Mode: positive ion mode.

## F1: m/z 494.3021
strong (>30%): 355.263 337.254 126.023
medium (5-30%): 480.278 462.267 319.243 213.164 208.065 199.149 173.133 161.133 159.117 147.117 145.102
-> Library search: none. Formula: undetermined. Low-mass fragments fit 173.133 C13H17+, 161.133 C12H17+, 159.117 C12H15+, 147.117 C11H15+, 145.102 C11H13+. RT = 236 s

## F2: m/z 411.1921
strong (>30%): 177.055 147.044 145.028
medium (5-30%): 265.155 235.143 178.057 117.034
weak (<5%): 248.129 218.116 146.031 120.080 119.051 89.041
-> [M+H]+ of C23H26N2O5, probably COc1cc(C=CC(=O)NCCCCNC(=O)C=Cc2ccc(O)cc2)ccc1O. Class: Cinnamic acids and derivatives. Confidence 0.73. RT = 239 s.
Fragment ions: 117.034: C8H5O+; 145.028: C9H5O2+; 147.044: C9H7O2+ coumaroyl acylium; 177.055: C10H9O3+ feruloyl acylium; 265.155: C14H21N2O3+
Candidates for C23H26N2O5 [M+H]+, with the chance of each: 0.73 COc1cc(C=CC(=O)NCCCCNC(=O)C=Cc2ccc(O)cc2)ccc1O; 0.04 Coumaroyl feruloylputrescine, COc1cc(C=CC(=O)N(CCCCN)C(=O)C=Cc2ccc(O)cc2)ccc1O; 0.23 not listed

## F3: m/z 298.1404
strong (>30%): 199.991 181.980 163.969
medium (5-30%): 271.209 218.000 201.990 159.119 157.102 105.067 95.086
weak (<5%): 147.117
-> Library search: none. Formula: undetermined. Low-mass fragments fit 157.102 C12H13+, 95.086 C7H11+. RT = 240 s

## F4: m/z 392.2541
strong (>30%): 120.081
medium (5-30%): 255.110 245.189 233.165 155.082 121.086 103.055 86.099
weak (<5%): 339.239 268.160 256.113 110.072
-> [M+H]+ of C21H33N3O4; a weak lead is Phe-Leu-Ile, CCC(C)C(NC(=O)C(CC(C)C)NC(=O)C(N)Cc1ccccc1)C(=O)O or something close to it. Class: Polypeptides. Confidence 0.52. RT = 241 s.
Fragment ions: 103.055: C8H7+; 110.072: C5H8N3+; 155.082: C7H11N2O2+; 233.165: C14H21N2O+

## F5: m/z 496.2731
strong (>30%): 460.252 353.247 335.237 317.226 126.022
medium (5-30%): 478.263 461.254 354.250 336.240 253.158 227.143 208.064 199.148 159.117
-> [M+H-H2O]+ of C26H43NO7S; a weak lead is 7-oxo-taurodeoxycholate, CC(CCC(=O)NCCS(=O)(=O)O)C1CCC2C3C(=O)CC4CC(O)CCC4(C)C3CC(O)C12C or something close to it. Class: Steroids and steroid derivatives. Confidence 0.52. RT = 244 s.
Fragment ions: 126.022: C2H8NO3S+; 159.117: C12H15+; 199.148: C15H19+; 208.064: C7H14NO4S+; 227.143: C16H19O+; 317.226: C24H29+; 335.237: C24H31O+; 460.252: C26H38NO4S+; 478.263: C26H40NO5S+
Candidates, with the chance of each: 0.28 7-oxo-taurodeoxycholate, CC(CCC(=O)NCCS(=O)(=O)O)C1CCC2C3C(=O)CC4CC(O)CCC4(C)C3CC(O)C12C as [M+H-H2O]+; 0.09 CC(CCC(=O)NCCS(=O)(=O)O)C1CCC2C3=CCC4CC(O)CCC4(C)C3CC(=O)C21C as [M+H]+ (in silico); 0.63 not listed

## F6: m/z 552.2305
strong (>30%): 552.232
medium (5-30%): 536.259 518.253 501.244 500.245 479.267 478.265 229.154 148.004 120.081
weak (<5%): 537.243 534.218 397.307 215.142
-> Best ion formula, uncertain: C24H34N5O10+. This spectrum alone may not be enough to confirm it. RT = 246 s

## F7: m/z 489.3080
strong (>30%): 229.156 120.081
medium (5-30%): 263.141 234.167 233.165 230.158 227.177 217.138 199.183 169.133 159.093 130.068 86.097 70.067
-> Ion C26H41N4O5+, likely [M+H]+ of C26H40N4O5; structure open. A better scan would help confirm this. Confidence 0.70. RT = 247 s.
Fragment ions: 86.097: C5H12N+; 159.093: C10H11N2+; 227.177: C12H23N2O2+; 229.156: C11H21N2O3+; 263.141: C14H19N2O3+

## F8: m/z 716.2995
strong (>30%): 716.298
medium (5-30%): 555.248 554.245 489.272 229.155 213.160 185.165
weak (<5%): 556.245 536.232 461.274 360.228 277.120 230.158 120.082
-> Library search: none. Formula: undetermined. Mass differences fit C6H10O5 to 554.245. RT = 248 s

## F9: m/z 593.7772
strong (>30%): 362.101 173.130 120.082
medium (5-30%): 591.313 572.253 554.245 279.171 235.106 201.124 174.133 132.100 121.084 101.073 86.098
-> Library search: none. Formula: undetermined. RT = 265 s

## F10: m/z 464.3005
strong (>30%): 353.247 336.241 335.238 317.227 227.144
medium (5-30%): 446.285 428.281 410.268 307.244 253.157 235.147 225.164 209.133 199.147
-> Ion C26H42NO6+, likely [M+H]+ of C26H41NO6; structure open. Class: Steroids and steroid derivatives. A better scan would help confirm this. Confidence 0.87. RT = 268 s.
Fragment ions: 209.133: C16H17+; 225.164: C17H21+; 227.144: C16H19O+; 307.244: C23H31+; 317.227: C24H29+; 335.238: C24H31O+; 353.247: C24H33O2+; 410.268: C23H38O6+•; 428.281: C26H38NO4+
Candidates for C26H41NO6 [M+H]+, with the chance of each: 0.44 7-oxo-glycodeoxycholate, CC(CCC(=O)NCC(=O)O)C1CCC2C3C(=O)CC4CC(O)CCC4(C)C3CC(O)C12C; 0.56 not listed

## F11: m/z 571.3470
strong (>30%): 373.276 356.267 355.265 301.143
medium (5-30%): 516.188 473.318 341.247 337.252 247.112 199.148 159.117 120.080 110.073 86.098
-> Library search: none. Formula: undetermined. Low-mass fragments fit 159.117 C12H15+, 86.098 C5H12N+. RT = 269 s

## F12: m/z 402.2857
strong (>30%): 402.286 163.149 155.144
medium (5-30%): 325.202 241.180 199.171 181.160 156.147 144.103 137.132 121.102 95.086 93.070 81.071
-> Ion C21H40NO6+, likely [M+H]+ of C21H39NO6; structure open. Confidence 0.88. RT = 276 s.
Fragment ions: 81.071: C6H9+; 93.070: C7H9+; 95.086: C7H11+; 121.102: C9H13+; 137.132: C10H17+; 144.103: C7H14NO2+; 155.144: C10H19O+; 163.149: C12H19+; 181.160: C12H21O+; 199.171: C12H23O2+; 241.180: C14H25O3+; 325.202: C18H29O5+; 402.286: precursor

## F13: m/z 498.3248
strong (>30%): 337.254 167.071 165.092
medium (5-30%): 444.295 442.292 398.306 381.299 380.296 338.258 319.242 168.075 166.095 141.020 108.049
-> Tentatively CC(CCC(=O)NCCS(C)=O)C1CCC2C3C(O)CC4CC(O)CCC4(C)C3CC(O)C12C (C27H47NO5S, [M+H]+). Confidence 0.56. RT = 279 s.
Fragment ions: 108.049: C3H10NOS+; 165.092: C10H13O2+; 167.071: C9H11O3+; 319.242: C24H31+; 337.254: C24H33O+; 380.296: C26H38NO+; 398.306: C26H40NO2+; 444.295: C27H42NO2S+
Candidates for C27H47NO5S [M+H]+, with the chance of each: 0.56 CC(CCC(=O)NCCS(C)=O)C1CCC2C3C(O)CC4CC(O)CCC4(C)C3CC(O)C12C; 0.44 not listed

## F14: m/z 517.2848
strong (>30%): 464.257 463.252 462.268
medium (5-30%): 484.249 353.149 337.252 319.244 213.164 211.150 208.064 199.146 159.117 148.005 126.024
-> Tentatively CC(CCC(=O)OCCS(=O)(=O)O)C1CCC2C3C(O)CC4CC(O)CCC4(C)C3CC(O)C12C (C26H44O8S, [M+H]+). Class: Steroids and steroid derivatives. Confidence 0.61. RT = 283 s.
Fragment ions: 159.117: C12H15+; 211.150: C16H19+; 213.164: C16H21+; 319.244: C24H31+; 463.252: C26H39O5S+; 484.249: C25H40O7S+•
Candidates for C26H44O8S [M+H]+, with the chance of each: 0.61 CC(CCC(=O)OCCS(=O)(=O)O)C1CCC2C3C(O)CC4CC(O)CCC4(C)C3CC(O)C12C; 0.39 not listed

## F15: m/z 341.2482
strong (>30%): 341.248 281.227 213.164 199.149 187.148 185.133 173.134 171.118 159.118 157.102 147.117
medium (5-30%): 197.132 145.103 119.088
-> Ion C23H33O2+, likely [M+H-2H2O]+ of C23H36O4; structure open. Confidence 0.83. RT = 292 s.
Fragment ions: 147.117: C11H15+; 157.102: C12H13+; 159.118: C12H15+; 171.118: C13H15+; 173.134: C13H17+; 185.133: C14H17+; 199.149: C15H19+; 213.164: C16H21+; 281.227: C21H29+; 341.248: precursor
Candidates for C23H36O4 [M+H-2H2O]+, with the chance of each: 0.08 CC(CC(=O)O)C1CCC2C3C=CC4CC(O)CCC4(C)C3CC(O)C12C; 0.03 CC(CC(=O)O)C1C=CC2C3C(O)CC4CC(O)CCC4(C)C3CCC12C (in silico); 0.89 not listed

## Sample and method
Organism or sample type: Mus musculus
Instrument: impact
Preparation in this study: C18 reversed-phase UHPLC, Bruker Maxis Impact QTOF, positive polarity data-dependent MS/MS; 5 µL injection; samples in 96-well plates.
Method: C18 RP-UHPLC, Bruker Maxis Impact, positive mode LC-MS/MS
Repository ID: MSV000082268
